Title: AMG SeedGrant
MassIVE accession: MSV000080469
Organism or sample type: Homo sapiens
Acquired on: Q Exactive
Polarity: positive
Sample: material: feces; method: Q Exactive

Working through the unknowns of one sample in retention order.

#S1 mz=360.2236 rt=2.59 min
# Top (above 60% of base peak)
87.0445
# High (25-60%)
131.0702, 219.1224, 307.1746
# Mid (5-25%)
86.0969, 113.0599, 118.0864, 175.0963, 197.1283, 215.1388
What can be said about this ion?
By mass alone: 131.0702 C6H11O3+, 118.0864 C5H12NO2+, 113.0599 C6H9O2+, 87.0445 C4H7O2+, 86.0969 C5H12N+.

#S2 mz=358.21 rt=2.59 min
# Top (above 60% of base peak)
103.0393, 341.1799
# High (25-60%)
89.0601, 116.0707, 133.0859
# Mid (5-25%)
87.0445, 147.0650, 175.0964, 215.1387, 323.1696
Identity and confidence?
Probably not a sample metabolite as such: magnesium adduct ion, MgC16H33N3O2Cl+. Confidence 0.54.

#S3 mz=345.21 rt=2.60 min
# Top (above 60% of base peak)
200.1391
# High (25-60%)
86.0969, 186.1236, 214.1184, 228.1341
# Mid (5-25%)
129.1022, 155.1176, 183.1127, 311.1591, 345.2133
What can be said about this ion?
By mass alone: 129.1022 C6H13N2O+, 86.0969 C5H12N+. Often a marker: 86.0969 (leucine or isoleucine immonium); isomers are possible.

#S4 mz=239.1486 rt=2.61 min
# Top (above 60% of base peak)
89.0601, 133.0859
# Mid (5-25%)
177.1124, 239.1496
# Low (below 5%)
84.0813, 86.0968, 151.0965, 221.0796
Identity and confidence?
By mass alone: 89.0601 C4H9O2+. Often a marker: 89.0601 (polyethylene glycol unit); isomers are possible.

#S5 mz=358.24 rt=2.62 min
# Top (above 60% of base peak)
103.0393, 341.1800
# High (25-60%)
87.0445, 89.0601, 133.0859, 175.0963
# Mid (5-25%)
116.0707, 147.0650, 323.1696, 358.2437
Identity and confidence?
By mass alone: 116.0707 C5H10NO2+, 103.0393 C4H7O3+, 89.0601 C4H9O2+, 87.0445 C4H7O2+. Often a marker: 89.0601 (polyethylene glycol unit); isomers are possible.

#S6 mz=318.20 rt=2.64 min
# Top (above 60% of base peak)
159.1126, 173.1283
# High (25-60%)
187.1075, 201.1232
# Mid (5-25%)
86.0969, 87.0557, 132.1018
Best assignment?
By mass alone: 132.1018 C6H14NO2+, 87.0557 C3H7N2O+, 86.0969 C5H12N+. Often a marker: 86.0969 (leucine or isoleucine immonium); isomers are possible.

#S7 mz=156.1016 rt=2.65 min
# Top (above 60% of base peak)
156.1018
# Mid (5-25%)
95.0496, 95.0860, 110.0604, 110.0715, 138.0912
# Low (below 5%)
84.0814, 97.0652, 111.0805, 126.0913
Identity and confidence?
By mass alone: 138.0912 C8H12NO+, 126.0913 C7H12NO+, 111.0805 C7H11O+, 110.0715 C5H8N3+, 110.0604 C6H8NO+, 97.0652 C6H9O+, 95.0860 C7H11+, 95.0496 C6H7O+, 84.0814 C5H10N+. Often a marker: 110.0715 (histidine immonium); isomers are possible.

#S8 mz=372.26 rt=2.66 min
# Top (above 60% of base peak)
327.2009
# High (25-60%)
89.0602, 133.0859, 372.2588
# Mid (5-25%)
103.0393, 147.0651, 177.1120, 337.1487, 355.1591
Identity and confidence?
By mass alone: 103.0393 C4H7O3+, 89.0602 C4H9O2+. Often a marker: 89.0602 (polyethylene glycol unit); isomers are possible.
